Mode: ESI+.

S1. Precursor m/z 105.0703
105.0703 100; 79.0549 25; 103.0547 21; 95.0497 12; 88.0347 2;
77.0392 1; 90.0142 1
Composition C8H9+; not identified further. Retention time: 3.7 min.

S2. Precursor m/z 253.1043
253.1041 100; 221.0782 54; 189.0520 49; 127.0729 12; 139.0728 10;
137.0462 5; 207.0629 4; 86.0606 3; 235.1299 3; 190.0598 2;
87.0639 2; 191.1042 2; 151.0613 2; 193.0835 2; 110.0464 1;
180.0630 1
Ranked ion formulas (unconfirmed): C9H13N6O3+ 0.83. Top candidate: [M+H]+ of C9H12N6O3. If C9H13N6O3+: main product ions: 221.0782 C8H9N6O2+, 207.0629 C7H7N6O2+, 189.0520 C7H5N6O+, 137.0462 C5H5N4O+, 86.0606 C4H8NO+. Neutral losses: CH4O to 221.0782. Retention time: 3.7 min.

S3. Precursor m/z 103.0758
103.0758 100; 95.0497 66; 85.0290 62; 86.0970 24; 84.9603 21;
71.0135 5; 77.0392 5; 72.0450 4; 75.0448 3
Small ions: 72.0450 C3H6NO+. Retention time: 3.7 min.

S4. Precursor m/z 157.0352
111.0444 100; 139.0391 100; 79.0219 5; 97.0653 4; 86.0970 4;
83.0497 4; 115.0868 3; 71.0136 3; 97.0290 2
No annotation. Retention time: 3.7 min.

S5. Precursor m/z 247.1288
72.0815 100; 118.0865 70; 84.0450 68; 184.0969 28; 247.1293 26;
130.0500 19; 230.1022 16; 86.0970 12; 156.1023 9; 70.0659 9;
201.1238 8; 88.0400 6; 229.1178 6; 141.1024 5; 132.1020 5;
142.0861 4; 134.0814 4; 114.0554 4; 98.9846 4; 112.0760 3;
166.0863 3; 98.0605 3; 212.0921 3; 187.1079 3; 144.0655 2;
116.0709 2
Tentatively gamma-glutamylvaline, CC(C)C(NC(=O)CCC(N)C(=O)O)C(=O)O (C10H18N2O5, [M+H]+). Retention time: 3.8 min.
Structure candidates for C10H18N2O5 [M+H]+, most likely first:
gamma-glutamylvaline, CC(C)C(NC(=O)CCC(N)C(=O)O)C(=O)O (0.69)
2-amino-5-[[(1S)-1-carboxybutyl]amino]-5-oxopentanoic acid, CCCC(NC(=O)CCC(N)C(=O)O)C(=O)O (0.04)
something else (0.27)
Assigned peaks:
70.0659 C4H8N+ loss of C6H11NO5
72.0815 C4H10N+ loss of C6H9NO5
84.0450 C4H6NO+ loss of C6H13NO4
86.0970 C5H12N+ loss of C5H7NO5
88.0400 C3H6NO2+ loss of C7H13NO3
118.0865 C5H12NO2+ loss of C5H7NO3
130.0500 C5H8NO3+ loss of C5H11NO2
132.1020 C6H14NO2+ loss of C4H5NO3
134.0814 C5H12NO3+ loss of C5H7NO2
141.1024 C7H13N2O+ loss of C3H6O4
142.0861 C7H12NO2+ loss of C3H7NO3
156.1023 C8H14NO2+ loss of C2H5NO3
184.0969 C9H14NO3+ loss of CH5NO2
201.1238 C9H17N2O3+ loss of CH2O2
230.1022 C10H16NO5+ loss of NH3
247.1293 C10H19N2O5+ (precursor)

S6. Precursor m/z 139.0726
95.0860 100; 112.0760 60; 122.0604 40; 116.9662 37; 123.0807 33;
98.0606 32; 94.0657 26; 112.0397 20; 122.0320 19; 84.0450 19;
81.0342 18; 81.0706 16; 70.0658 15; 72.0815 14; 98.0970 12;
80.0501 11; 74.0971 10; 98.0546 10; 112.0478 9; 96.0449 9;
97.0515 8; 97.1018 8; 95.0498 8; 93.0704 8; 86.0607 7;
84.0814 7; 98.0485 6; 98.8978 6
Best ion formula, uncertain: C4H7N6+. The call may need more than this one scan. Much of the strong signal is not assigned to this ion. Retention time: 3.8 min.

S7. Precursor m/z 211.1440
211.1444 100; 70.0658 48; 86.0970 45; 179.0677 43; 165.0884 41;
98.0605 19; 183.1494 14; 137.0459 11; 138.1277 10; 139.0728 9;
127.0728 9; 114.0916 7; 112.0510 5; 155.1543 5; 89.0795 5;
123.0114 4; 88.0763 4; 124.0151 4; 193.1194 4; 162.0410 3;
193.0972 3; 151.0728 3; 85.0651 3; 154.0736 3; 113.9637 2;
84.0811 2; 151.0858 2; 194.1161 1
[M+H]+ of C11H18N2O2; a weak lead is Cyclo(proline-leucine), CC(C)CC1NC(=O)C2CCCN2C1=O or something close to it. Retention time: 3.8 min.
Structure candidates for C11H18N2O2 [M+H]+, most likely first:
Cyclo(proline-leucine), CC(C)CC1NC(=O)C2CCCN2C1=O (0.58)
something else (0.42)
Assigned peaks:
70.0658 C4H8N+ loss of C7H11NO2
84.0811 C5H10N+ loss of C6H9NO2
85.0651 C5H9O+ loss of C6H10N2O
86.0970 C5H12N+ loss of C6H7NO2
88.0763 C4H10NO+ loss of C7H9NO
98.0605 C5H8NO+ loss of C6H11NO
114.0916 C6H12NO+ loss of C5H7NO
138.1277 C9H16N+ loss of C2H3NO2
155.1543 C9H19N2+ loss of C2O2
183.1494 C10H19N2O+ loss of CO
211.1444 C11H19N2O2+ (precursor)

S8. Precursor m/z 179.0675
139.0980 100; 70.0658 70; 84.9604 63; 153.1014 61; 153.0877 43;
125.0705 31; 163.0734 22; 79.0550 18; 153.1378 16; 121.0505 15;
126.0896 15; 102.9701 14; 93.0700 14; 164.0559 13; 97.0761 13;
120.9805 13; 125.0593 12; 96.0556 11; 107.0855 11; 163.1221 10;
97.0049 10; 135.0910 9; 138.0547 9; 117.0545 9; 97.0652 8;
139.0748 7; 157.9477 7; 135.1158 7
Small ions: 117.0545 C5H9O3+, 107.0855 C8H11+, 97.0761 C5H9N2+, 97.0652 C6H9O+, 96.0556 C4H6N3+, 93.0700 C7H9+. Retention time: 3.9 min.

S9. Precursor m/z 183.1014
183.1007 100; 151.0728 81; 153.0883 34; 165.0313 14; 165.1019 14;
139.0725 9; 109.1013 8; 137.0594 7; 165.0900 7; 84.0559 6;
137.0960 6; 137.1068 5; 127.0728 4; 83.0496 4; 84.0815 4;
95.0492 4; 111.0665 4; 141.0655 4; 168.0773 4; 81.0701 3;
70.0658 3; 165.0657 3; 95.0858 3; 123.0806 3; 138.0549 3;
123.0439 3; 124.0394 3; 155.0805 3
Best ion formula, uncertain: C10H15O3+. Retention time: 3.9 min.

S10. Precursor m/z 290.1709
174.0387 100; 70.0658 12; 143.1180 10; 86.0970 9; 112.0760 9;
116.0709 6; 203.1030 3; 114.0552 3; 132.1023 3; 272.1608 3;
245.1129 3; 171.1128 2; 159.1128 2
Best ion formula, uncertain: C12H24N3O5+. The call may need more than this one scan. Retention time: 3.9 min.

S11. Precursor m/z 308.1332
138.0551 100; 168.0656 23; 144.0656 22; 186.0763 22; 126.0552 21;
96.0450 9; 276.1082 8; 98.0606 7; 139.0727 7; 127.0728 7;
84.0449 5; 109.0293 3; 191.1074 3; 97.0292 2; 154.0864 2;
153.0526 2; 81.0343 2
[M+H]+ of C12H21NO8; a weak lead is COC1OC(CO)C(O)C(OC(C)C(=O)O)C1NC(C)=O or something close to it. Retention time: 4.0 min.
Structure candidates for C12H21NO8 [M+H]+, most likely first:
COC1OC(CO)C(O)C(OC(C)C(=O)O)C1NC(C)=O (0.29)
something else (0.71)
Assigned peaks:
84.0449 C4H6NO+
96.0450 C5H6NO+
98.0606 C5H8NO+
126.0552 C6H8NO2+ loss of C6H14O6
138.0551 C7H8NO2+ loss of C5H14O6
144.0656 C6H10NO3+ loss of C6H12O5
168.0656 C8H10NO3+ loss of C4H12O5
186.0763 C8H12NO4+ loss of C4H10O4
276.1082 C11H18NO7+ loss of CH4O

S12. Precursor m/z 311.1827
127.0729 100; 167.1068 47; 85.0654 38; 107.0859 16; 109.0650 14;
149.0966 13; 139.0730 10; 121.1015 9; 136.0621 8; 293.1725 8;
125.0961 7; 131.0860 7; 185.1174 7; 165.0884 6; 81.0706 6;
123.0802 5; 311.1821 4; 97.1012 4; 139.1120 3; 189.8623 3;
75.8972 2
Ranked ion formulas (unconfirmed): C13H23N6O3+ 0.84; C15H28NaO5+ 0.11. If C13H23N6O3+: assigned ions: 293.1725 C13H21N6O2+, 165.0884 C6H9N6+, 136.0621 C5H6N5+, 125.0961 C8H13O+, 123.0802 C8H11O+, 121.1015 C9H13+, 109.0650 C7H9O+, 107.0859 C8H11+, 85.0654 C5H9O+, 81.0706 C6H9+. Retention time: 4.1 min.

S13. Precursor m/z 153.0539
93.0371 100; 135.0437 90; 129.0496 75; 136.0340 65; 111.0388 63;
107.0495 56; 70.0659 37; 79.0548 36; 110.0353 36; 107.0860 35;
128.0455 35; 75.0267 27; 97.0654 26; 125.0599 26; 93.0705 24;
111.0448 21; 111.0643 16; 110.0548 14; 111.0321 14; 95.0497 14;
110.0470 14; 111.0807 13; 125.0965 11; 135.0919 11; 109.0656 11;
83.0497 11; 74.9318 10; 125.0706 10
Neutral losses: H2O to 135.0437, CO to 125.0599, CH2O2 to 107.0495, C2H2O3 to 79.0548. Small ions: 125.0599 C7H9O2+, 111.0448 C6H7O2+, 110.0353 C4H4N3O+, 107.0495 C7H7O+, 97.0654 C6H9O+, 95.0497 C6H7O+, 93.0705 C7H9+, 83.0497 C5H7O+, 79.0548 C6H7+. Retention time: 4.1 min.

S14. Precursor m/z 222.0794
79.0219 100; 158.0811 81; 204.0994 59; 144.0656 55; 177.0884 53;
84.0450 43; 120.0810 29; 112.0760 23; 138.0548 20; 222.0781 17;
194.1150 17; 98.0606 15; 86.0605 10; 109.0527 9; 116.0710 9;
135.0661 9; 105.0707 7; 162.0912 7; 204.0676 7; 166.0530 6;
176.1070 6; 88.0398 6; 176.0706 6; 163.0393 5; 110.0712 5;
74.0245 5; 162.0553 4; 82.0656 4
Likely formula C8H15NO4S ([M+H]+, ion C8H16NO4S+). Retention time: 4.1 min.
Assigned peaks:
74.0245 C2H4NO2+ loss of C6H12O2S
79.0219 C2H7OS+ loss of C6H9NO3
82.0656 C5H8N+ loss of C3H8O4S
84.0450 C4H6NO+ loss of C4H10O3S
86.0605 C4H8NO+ loss of C4H8O3S
88.0398 C3H6NO2+ loss of C5H10O2S
98.0606 C5H8NO+ loss of C3H8O3S
105.0707 C8H9+ loss of H7NO4S
112.0760 C6H10NO+ loss of C2H6O3S
116.0710 C5H10NO2+ loss of C3H6O2S
120.0810 C8H10N+ loss of H6O4S
135.0661 C5H11O4+ loss of C3H5NS
138.0548 C7H8NO2+ loss of CH8O2S
144.0656 C6H10NO3+ loss of C2H6OS
158.0811 C7H12NO3+ loss of CH4OS
166.0530 C5H12NO3S+ loss of C3H4O
222.0781 C8H16NO4S+ (precursor)

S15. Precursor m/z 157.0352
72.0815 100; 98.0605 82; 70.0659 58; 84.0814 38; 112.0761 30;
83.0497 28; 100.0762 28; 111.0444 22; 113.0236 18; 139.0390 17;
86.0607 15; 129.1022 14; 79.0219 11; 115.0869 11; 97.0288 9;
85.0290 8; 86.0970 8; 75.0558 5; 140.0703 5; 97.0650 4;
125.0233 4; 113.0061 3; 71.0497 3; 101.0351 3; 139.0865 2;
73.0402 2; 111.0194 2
Small ions: 86.0607 C4H8NO+. Retention time: 4.1 min.

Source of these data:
Organisms in the study include: Fungi, Bacteria, Eukaryota
Study design: Ocean sediments from the Arctic and the Gulf of Maine were profiled by untargeted metabolomics. The runs are single environmental samples with no treatment groups.
Preparation in this study: Sediment extracts analysed by UHPLC coupled to Q Exactive Orbitrap mass spectrometer.
Method: UHPLC Q Exactive Orbitrap
Material: ocean sediment
Project: Ocean Sediments
Keywords: Ocean sediments, marine metabolites
MassIVE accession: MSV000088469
